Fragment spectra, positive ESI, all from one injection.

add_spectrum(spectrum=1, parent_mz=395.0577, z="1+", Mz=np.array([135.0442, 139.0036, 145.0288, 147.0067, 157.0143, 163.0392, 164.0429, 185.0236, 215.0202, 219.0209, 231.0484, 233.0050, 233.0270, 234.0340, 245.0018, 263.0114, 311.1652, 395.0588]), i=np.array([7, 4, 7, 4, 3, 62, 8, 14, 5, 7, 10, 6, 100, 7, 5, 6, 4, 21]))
[M+Na]+ of C15H16O11; best candidate, uncertain: 2-O-caffeoylglucaric acid, O=C(C=Cc1ccc(O)c(O)c1)OC(C(=O)O)C(O)C(O)C(O)C(=O)O. (p = 0.57). tR 0.6 min.
Peak formulas, by exact mass: 135.0442 = C8H7O2+; 145.0288 = C9H5O2+; 163.0392 = C9H7O3+; 231.0484 = C7H12NaO7+; 233.0050 = C9H6NaO6+; 233.0270 = C6H10NaO8+; 395.0588 = C15H16NaO11+ (precursor)
Possible structures for C15H16O11 [M+Na]+ (probability): 2-O-caffeoylglucaric acid, O=C(C=Cc1ccc(O)c(O)c1)OC(C(=O)O)C(O)C(O)C(O)C(=O)O, p=57%; O=C(C=Cc1ccc(O)c(O)c1)OC(=O)C(O)C(O)C(O)C(O)C(=O)O, p=4%; other, p=39%

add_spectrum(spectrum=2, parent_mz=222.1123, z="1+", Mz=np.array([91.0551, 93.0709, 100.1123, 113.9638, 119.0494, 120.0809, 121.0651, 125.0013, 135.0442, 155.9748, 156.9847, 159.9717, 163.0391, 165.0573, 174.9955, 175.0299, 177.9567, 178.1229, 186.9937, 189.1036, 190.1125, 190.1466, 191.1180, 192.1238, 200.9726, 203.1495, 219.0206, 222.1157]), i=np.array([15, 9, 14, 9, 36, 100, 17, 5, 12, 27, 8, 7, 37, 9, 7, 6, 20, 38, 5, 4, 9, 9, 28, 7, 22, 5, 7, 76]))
Mass differences fit CO2 to 178.1229, C3H9N to 163.0391. Fragments with one fitting formula: 121.0651 C8H9O+, 120.0809 C8H10N+, 100.1123 C6H14N+. Commonly read as 120.0809 (phenylalanine immonium), though other structures fit. Candidate ion formulas, none certain: C12H16NO3+ (score 0.31, explains 49%). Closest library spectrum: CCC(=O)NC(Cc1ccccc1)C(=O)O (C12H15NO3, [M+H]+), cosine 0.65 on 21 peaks; too weak to name it. tR 0.6 min.

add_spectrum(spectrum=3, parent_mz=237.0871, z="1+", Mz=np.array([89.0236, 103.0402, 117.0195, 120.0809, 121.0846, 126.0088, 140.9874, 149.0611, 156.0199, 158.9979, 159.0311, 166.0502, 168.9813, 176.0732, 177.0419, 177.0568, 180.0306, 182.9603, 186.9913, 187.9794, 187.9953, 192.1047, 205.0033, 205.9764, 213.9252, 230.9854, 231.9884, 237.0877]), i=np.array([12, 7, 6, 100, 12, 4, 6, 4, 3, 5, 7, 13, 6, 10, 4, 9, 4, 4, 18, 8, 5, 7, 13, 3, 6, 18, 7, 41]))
Tentative composition C11H13N2O4+. (p = 0.59). tR 0.6 min.
Peak formulas, by exact mass: 89.0236 = C3H5O3+; 120.0809 = C8H10N+; 166.0502 = C8H8NO3+ (loss of C3H5NO); 237.0877 = C11H13N2O4+ (precursor)

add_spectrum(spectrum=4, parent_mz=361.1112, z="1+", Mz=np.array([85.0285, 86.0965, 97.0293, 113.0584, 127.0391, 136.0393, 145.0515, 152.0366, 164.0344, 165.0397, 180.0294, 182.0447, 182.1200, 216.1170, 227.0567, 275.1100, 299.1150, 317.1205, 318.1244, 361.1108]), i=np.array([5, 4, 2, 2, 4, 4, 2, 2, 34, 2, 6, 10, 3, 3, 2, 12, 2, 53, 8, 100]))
Likely formula C13H22O10 ([M+Na]+, ion C13H22NaO10+). (p = 0.80). tR 0.7 min.
Peak formulas, by exact mass: 85.0285 = C4H5O2+; 127.0391 = C6H7O3+; 275.1100 = C10H20NaO7+ (loss of C3H2O3); 317.1205 = C12H22NaO8+ (loss of CO2); 361.1108 = C13H22NaO10+ (precursor)
Possible structures for C13H22O10 [M+Na]+ (probability): CC(O)C(C)OC1OC(COC(=O)CC(=O)O)C(O)C(O)C1O (in silico), p=14%; other, p=86%

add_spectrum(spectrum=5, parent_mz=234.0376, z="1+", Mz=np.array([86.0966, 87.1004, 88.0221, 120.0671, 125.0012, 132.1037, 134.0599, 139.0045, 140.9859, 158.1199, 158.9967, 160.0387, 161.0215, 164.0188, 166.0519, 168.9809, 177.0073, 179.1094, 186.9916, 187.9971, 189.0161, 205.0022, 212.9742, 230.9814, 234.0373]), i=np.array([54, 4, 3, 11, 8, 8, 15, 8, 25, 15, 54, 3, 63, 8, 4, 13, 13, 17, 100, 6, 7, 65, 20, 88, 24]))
Ion formula C9H9NNaO5+; adduct and structure open. This ion alone may not settle the call. Some main peaks are unassigned, so the spectrum may be mixed. tR 0.7 min.

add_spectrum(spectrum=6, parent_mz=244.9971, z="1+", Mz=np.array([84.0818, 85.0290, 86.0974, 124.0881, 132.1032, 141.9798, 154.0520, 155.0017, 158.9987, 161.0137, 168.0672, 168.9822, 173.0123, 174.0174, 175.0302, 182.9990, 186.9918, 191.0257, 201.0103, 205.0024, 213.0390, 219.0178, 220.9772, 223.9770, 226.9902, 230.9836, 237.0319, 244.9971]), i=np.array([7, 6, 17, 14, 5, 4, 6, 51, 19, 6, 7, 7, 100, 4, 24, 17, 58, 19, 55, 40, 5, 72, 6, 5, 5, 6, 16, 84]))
Reads as metal adduct ion. (p = 0.51). tR 0.7 min.

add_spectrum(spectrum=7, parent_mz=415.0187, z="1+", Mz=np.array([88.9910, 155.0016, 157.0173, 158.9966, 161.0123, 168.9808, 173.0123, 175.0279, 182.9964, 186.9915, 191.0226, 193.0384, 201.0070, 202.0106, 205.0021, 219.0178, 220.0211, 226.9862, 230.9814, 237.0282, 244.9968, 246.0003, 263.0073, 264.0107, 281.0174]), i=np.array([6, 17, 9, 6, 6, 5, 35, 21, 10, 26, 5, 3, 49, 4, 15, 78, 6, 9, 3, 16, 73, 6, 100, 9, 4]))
Reads as metal adduct ion. (p = 0.69). tR 0.7 min.

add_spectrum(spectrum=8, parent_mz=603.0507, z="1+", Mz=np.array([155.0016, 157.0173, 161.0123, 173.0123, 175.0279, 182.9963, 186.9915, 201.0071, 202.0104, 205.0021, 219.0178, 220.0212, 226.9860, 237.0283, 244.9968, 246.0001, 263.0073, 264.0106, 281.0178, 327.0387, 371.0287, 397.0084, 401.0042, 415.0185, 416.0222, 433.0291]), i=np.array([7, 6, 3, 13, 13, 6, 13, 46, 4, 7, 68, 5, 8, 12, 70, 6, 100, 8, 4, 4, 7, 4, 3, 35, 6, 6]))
Candidate ion formulas, none certain: C24H21NaO15P+ (score 0.19, explains 100%). tR 0.7 min.

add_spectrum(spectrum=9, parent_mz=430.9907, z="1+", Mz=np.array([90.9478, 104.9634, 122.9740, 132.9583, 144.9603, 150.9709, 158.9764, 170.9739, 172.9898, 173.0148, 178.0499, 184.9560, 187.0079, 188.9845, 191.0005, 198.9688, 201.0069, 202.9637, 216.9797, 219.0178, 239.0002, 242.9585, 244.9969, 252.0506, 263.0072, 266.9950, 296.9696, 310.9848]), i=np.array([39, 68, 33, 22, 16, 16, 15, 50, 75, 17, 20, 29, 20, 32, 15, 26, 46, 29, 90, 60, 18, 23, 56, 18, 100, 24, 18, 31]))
Candidate ion formulas, none certain: C9H12N4O12PS+ (score 0.09, explains 95%). tR 0.7 min.

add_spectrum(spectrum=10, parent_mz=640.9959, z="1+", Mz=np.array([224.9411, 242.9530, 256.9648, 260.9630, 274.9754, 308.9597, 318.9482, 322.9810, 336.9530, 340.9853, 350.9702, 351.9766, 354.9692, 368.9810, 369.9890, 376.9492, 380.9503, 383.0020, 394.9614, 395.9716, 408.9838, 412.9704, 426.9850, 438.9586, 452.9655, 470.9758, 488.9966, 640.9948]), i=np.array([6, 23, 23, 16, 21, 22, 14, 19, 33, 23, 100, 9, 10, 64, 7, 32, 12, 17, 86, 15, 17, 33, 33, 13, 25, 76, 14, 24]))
Reads as inorganic or metal-containing ion. (p = 0.80). tR 0.7 min.

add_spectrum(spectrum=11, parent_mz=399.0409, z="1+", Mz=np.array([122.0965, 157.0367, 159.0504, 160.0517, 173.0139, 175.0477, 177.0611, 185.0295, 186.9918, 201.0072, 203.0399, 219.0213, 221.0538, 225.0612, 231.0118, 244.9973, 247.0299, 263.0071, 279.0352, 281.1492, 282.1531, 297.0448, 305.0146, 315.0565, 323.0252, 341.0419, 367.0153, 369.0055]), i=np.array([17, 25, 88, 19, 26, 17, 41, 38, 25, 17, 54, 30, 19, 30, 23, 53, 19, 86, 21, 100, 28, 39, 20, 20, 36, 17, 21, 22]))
Mass differences fit CH4O to 367.0153. Fragments with one fitting formula: 122.0965 C8H12N+. tR 0.7 min.

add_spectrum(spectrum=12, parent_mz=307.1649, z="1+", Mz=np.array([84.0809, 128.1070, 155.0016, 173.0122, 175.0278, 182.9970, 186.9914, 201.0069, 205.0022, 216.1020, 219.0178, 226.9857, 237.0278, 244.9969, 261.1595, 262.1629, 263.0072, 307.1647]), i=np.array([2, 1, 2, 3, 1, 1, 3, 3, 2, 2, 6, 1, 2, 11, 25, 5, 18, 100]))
Reads as calcium adduct ion (CaC10H27N4O4+). (p = 0.60). tR 0.7 min.

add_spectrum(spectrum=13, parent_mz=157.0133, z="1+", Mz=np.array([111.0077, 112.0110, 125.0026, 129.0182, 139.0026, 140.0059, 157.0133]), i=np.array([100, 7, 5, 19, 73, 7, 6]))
Tentatively Aconitic acid, O=C(O)C=C(CC(=O)O)C(=O)O or a related isomer (C6H6O6, [M+H-H2O]+). (p = 0.52). tR 0.7 min.
Peak formulas, by exact mass: 111.0077 = C5H3O3+ (loss of CH2O2); 129.0182 = C5H5O4+ (loss of CO); 157.0133 = C6H5O5+ (precursor)
Possible structures (probability): Citric acid, O=C(O)CC(O)(CC(=O)O)C(=O)O as [M+H-2H2O]+, p=30%; Aconitic acid, O=C(O)C=C(CC(=O)O)C(=O)O as [M+H-H2O]+, p=19%; 3,4-dihydroxyhexa-2,4-dienedioic acid, O=C(O)C=C(O)C(O)=CC(=O)O as [M+H-H2O]+, p=3%; other, p=48%

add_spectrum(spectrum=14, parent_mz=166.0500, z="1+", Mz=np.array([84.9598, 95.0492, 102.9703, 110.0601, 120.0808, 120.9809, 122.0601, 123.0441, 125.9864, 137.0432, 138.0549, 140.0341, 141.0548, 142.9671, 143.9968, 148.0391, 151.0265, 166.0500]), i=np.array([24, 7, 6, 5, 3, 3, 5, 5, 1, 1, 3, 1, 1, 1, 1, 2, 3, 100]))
Tentative composition C8H8NO3+. Possibly formed in the source. tR 0.7 min.

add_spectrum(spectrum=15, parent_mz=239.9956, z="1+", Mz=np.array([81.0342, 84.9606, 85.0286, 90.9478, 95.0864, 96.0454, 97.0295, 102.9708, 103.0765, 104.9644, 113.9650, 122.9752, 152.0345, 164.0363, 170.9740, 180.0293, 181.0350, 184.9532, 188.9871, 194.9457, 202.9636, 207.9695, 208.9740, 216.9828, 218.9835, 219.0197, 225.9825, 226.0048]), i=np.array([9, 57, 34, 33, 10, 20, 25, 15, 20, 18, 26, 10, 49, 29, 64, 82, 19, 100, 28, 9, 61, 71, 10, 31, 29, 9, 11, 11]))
Reads as inorganic or metal-containing ion. This scan alone may not settle the call. (p = 0.78). tR 0.7 min.

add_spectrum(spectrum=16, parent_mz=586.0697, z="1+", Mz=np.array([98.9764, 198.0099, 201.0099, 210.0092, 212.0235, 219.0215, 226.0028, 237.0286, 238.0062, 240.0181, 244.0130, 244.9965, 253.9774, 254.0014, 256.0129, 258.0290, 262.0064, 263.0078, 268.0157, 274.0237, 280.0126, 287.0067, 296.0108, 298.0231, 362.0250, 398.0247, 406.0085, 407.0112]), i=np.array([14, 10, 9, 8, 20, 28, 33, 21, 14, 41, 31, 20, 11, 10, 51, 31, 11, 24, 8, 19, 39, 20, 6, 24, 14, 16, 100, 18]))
Candidate ion formulas, none certain: C17H27NNaO16P2+ (score 0.10, explains 100%). tR 0.7 min.

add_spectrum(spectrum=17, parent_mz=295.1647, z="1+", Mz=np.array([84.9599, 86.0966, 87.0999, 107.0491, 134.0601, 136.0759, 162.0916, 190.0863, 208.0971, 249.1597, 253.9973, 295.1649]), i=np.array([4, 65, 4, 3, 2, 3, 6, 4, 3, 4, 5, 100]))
Tentatively Ile-Tyr, CCC(C)C(N)C(=O)NC(Cc1ccc(O)cc1)C(=O)O or a related isomer (C15H22N2O4, [M+H]+). Likely class: Carboxylic acids and derivatives. (p = 0.53). tR 0.7 min.
Peak formulas, by exact mass: 86.0966 = C5H12N+; 107.0491 = C7H7O+; 136.0759 = C8H10NO+; 162.0916 = C10H12NO+; 190.0863 = C11H12NO2+; 208.0971 = C11H14NO3+ (loss of C4H9NO); 249.1597 = C14H21N2O2+ (loss of CH2O2); 295.1649 = C15H23N2O4+ (precursor)
Possible structures for C15H22N2O4 [M+H]+ (probability): H-Leu-Tyr-OH, CC(C)CC(N)C(=O)NC(Cc1ccc(O)cc1)C(=O)O, p=15%; Ile-Tyr, CCC(C)C(N)C(=O)NC(Cc1ccc(O)cc1)C(=O)O, p=5%; other, p=80%

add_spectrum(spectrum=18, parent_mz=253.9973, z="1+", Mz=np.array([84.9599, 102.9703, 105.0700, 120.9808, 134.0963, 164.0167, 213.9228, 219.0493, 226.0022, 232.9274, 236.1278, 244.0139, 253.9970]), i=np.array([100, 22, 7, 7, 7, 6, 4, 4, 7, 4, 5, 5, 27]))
Reads as metal adduct ion. This scan alone may not settle the call. (p = 0.84). tR 0.8 min.

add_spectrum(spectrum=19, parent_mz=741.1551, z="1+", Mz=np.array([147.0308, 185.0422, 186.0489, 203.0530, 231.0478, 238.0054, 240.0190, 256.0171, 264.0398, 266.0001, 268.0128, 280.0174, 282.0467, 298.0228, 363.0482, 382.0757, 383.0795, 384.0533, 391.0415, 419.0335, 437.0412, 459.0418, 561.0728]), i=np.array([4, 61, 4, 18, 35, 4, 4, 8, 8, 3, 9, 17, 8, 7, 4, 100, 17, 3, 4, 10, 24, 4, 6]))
Candidate ion formulas, none certain: C41H29N2O10S+ (score 0.10, explains 100%). tR 0.8 min.

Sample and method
Sample origin: Zea mays with Bacillus subtilis
Instrument: Q-Exactive
Preparation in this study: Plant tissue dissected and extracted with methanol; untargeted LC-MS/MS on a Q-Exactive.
Treatment: Bacillus subtilis inoculation
Material: corn plant tissue
Extract: methanol
Data set: Corn-Bacillus Interaction V
Repository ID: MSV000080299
